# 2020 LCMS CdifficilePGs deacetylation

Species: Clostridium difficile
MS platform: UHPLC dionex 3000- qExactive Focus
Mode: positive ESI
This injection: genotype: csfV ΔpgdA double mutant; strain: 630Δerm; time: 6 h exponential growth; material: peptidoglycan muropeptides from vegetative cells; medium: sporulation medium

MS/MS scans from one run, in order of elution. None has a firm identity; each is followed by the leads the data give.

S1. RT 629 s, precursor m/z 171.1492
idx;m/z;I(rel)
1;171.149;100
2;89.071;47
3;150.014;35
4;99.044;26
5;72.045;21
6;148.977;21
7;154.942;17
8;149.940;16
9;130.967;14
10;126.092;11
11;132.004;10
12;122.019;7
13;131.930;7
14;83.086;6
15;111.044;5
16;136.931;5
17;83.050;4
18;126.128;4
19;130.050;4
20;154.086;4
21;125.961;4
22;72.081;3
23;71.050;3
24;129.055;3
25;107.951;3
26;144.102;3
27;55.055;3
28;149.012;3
Likely formula C9H18N2O ([M+H]+, ion C9H19N2O+).

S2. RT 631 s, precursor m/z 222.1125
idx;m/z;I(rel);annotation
1;194.118;100;C11H16NO2+ (CO lost)
2;138.055;74;C7H8NO2+ (C5H8O lost)
3;148.112;63;C10H14N+ (C2H2O3 lost)
4;110.060;48;C6H8NO+
5;82.066;36;C5H8N+
6;176.107;23;C11H14NO+ (CH2O2 lost)
7;222.113;21;C12H16NO3+ precursor
8;113.060;18;C6H9O2+
9;195.121;16;
10;149.116;10;
11;204.102;8;C12H14NO2+ (H2O lost)
12;139.058;8;
13;94.066;6;C6H8N+
14;199.996;5;
15;166.050;4;C8H8NO3+ (C4H8 lost)
16;111.063;4;
17;177.111;4;
18;95.050;3;
19;178.086;3;
20;120.081;2;
21;196.133;2;
22;178.123;2;
23;114.063;2;
24;108.045;2;
Likely formula C12H15NO3 ([M+H]+, ion C12H16NO3+).

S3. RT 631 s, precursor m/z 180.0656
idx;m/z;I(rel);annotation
1;152.071;100;C8H10NO2+ (CO lost)
2;108.045;71;C6H6NO+ (C3H4O2 lost)
3;180.066;45;C9H10NO3+ precursor
4;134.060;30;C8H8NO+ (CH2O2 lost)
5;153.074;13;
6;105.034;10;C7H5O+ (C2H5NO2 lost)
7;106.066;7;C7H8N+ (C2H2O3 lost)
8;109.048;6;
9;162.091;5;
10;136.076;4;
11;135.064;3;
12;134.096;3;
13;124.040;2;
14;154.086;2;
15;80.050;2;
16;136.112;2;
Likely formula C9H9NO3 ([M+H]+, ion C9H10NO3+).

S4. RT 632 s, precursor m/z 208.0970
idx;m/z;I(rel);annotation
1;162.091;100;C10H12NO+ (CH2O2 lost)
2;134.097;52;C9H12N+ (C2H2O3 lost)
3;180.102;32;C10H14NO2+ (CO lost)
4;208.097;31;C11H14NO3+ precursor
5;190.086;21;C11H12NO2+ (H2O lost)
6;163.095;15;
7;182.081;8;C9H12NO3+ (C2H2 lost)
8;164.107;7;C10H14NO+ (CO2 lost)
9;135.100;6;
10;164.071;6;C9H10NO2+ (C2H4O lost)
11;186.965;6;
12;181.106;5;
13;184.969;5;
14;191.091;4;
15;182.118;3;
16;108.045;3;
17;138.091;3;
Likely formula C11H13NO3 ([M+H]+, ion C11H14NO3+).

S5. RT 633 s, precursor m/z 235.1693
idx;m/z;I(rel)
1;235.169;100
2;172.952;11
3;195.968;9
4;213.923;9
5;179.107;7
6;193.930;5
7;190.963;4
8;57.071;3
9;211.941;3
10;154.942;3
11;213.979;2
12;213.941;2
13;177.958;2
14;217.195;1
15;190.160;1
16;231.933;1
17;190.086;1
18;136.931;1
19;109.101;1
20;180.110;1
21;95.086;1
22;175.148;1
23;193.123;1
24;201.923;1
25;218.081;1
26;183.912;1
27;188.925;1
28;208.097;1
Small ions: 109.101 C8H13+, 95.086 C7H11+. Formula: undetermined. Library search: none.

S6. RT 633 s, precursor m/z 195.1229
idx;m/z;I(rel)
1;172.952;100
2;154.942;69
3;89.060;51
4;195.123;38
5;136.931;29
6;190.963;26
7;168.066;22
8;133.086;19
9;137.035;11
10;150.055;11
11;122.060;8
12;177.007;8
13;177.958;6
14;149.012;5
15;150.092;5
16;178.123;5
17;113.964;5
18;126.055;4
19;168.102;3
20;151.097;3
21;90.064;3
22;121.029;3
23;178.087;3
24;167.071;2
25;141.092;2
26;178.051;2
Small ions: 150.092 C9H12NO+, 133.086 C6H13O3+, 122.060 C7H8NO+, 89.060 C4H9O2+. Possible markers: 133.086 (polyethylene glycol unit), 89.060 (polyethylene glycol unit). Formula: undetermined. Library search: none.

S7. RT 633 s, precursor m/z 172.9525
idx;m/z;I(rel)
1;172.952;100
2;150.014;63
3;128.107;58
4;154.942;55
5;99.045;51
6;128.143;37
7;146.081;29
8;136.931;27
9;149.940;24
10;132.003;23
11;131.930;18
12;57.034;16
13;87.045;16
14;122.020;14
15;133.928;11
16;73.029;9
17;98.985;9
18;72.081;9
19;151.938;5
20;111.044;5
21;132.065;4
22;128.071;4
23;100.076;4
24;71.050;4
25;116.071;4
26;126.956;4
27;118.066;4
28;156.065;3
Mass differences fit H2O to 154.942. Formula: undetermined. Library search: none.

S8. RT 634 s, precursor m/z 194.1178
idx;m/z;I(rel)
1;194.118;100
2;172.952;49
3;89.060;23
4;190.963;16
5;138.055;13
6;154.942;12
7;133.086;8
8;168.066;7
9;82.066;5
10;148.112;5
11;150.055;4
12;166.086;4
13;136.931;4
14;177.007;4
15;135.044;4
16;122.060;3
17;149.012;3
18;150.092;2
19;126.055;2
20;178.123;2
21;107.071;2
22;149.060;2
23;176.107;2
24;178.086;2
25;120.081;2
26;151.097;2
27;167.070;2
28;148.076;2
Likely formula C11H15NO2 ([M+H]+, ion C11H16NO2+).

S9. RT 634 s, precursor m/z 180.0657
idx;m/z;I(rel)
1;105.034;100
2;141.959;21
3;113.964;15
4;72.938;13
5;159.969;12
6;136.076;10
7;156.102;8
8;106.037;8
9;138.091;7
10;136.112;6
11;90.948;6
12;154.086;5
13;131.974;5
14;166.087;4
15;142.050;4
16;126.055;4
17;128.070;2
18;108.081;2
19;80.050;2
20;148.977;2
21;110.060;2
Small ions: 136.076 C8H10NO+. Formula: undetermined. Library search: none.

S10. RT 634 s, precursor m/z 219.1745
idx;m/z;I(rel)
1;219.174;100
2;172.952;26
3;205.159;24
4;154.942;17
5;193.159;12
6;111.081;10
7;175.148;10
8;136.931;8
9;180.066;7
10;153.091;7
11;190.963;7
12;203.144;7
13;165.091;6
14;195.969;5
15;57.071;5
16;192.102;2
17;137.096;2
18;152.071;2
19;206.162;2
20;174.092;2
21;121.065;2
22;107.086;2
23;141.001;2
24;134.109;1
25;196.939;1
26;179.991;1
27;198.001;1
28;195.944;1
The ion is C15H23O+.

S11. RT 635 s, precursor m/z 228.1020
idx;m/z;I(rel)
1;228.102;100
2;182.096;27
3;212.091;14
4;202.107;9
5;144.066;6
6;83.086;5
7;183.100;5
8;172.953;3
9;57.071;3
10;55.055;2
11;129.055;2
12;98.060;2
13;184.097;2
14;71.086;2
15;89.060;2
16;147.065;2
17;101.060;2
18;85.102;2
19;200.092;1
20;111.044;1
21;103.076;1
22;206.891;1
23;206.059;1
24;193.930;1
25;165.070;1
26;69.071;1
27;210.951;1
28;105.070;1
Likely formula C14H13NO2 ([M+H]+, ion C14H14NO2+).

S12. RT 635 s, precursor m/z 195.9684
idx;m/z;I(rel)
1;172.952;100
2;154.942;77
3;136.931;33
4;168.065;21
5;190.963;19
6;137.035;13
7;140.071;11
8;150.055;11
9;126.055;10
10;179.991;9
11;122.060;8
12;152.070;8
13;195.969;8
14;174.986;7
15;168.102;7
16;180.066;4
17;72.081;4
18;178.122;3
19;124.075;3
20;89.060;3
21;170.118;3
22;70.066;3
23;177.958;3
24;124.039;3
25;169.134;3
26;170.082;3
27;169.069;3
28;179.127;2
Formula: undetermined. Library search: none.

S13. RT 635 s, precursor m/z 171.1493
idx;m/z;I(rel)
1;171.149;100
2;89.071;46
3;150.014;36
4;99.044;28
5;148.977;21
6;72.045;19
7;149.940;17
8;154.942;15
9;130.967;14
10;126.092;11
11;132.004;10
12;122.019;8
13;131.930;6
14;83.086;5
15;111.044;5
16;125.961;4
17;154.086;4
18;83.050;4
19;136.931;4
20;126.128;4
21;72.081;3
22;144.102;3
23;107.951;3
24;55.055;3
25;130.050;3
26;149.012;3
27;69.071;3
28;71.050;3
Likely formula C9H18N2O ([M+H]+, ion C9H19N2O+).

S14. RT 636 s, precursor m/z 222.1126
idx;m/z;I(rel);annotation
1;194.118;100;C11H16NO2+ (CO lost)
2;138.055;75;C7H8NO2+ (C5H8O lost)
3;148.112;59;C10H14N+ (C2H2O3 lost)
4;110.060;49;C6H8NO+
5;82.066;31;C5H8N+
6;176.107;23;C11H14NO+ (CH2O2 lost)
7;222.112;23;C12H16NO3+ precursor
8;195.121;19;
9;113.060;18;C6H9O2+
10;149.116;9;
11;139.059;8;
12;204.102;6;C12H14NO2+ (H2O lost)
13;166.050;6;C8H8NO3+ (C4H8 lost)
14;199.997;6;
15;95.050;4;C6H7O+
16;111.064;4;
17;94.066;4;
18;178.087;3;
19;177.110;3;
20;83.069;3;
21;196.133;2;
22;108.045;2;
23;178.123;2;
Likely formula C12H15NO3 ([M+H]+, ion C12H16NO3+).

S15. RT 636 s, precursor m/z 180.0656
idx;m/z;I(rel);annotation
1;152.071;100;C8H10NO2+ (CO lost)
2;108.045;70;C6H6NO+ (C3H4O2 lost)
3;180.065;46;C9H10NO3+ precursor
4;134.060;30;C8H8NO+ (CH2O2 lost)
5;153.074;13;
6;105.034;9;C7H5O+ (C2H5NO2 lost)
7;109.048;7;
8;106.065;6;C7H8N+ (C2H2O3 lost)
9;162.091;5;
10;135.064;4;
11;136.076;3;
12;136.112;2;
13;134.096;2;
14;154.086;2;
Likely formula C9H9NO3 ([M+H]+, ion C9H10NO3+).

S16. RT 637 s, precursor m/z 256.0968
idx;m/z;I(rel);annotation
1;228.102;100;C14H14NO2+ (CO lost)
2;182.096;51;C13H12N+ (C2H2O3 lost)
3;210.091;38;C14H12NO+ (CH2O2 lost)
4;229.105;22;
5;183.100;10;
6;211.095;8;
7;212.092;4;
8;234.952;4;
9;192.065;4;
10;165.070;3;
11;256.097;3;C15H14NO3+ precursor
12;230.105;2;
Tentative composition C15H14NO3+.

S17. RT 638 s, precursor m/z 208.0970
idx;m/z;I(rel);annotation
1;162.091;100;C10H12NO+ (CH2O2 lost)
2;134.096;53;C9H12N+ (C2H2O3 lost)
3;208.097;33;C11H14NO3+ precursor
4;180.102;31;C10H14NO2+ (CO lost)
5;190.086;22;C11H12NO2+ (H2O lost)
6;163.095;16;
7;182.081;9;C9H12NO3+ (C2H2 lost)
8;135.100;7;
9;186.965;6;
10;164.108;6;C10H14NO+ (CO2 lost)
11;164.070;5;C9H10NO2+ (C2H4O lost)
12;181.106;5;
13;184.969;5;
14;191.090;3;
15;182.118;3;
16;108.045;3;
17;138.091;3;
Likely formula C11H13NO3 ([M+H]+, ion C11H14NO3+).

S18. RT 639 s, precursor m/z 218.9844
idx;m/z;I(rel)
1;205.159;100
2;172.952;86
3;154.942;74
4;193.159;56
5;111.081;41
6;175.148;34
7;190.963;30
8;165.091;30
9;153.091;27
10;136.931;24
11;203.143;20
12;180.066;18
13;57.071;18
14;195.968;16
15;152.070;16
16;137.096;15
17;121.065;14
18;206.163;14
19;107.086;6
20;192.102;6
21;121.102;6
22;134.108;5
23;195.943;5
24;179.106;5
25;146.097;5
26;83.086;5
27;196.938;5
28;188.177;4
Formula: undetermined. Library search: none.

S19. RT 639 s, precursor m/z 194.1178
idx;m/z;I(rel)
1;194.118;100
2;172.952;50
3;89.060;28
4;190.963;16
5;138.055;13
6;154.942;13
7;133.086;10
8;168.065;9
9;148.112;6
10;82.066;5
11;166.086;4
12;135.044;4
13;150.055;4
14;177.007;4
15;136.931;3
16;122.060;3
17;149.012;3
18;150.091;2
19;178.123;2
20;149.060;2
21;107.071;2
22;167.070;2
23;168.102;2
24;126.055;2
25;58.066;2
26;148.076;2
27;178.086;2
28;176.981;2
Likely formula C11H15NO2 ([M+H]+, ion C11H16NO2+).
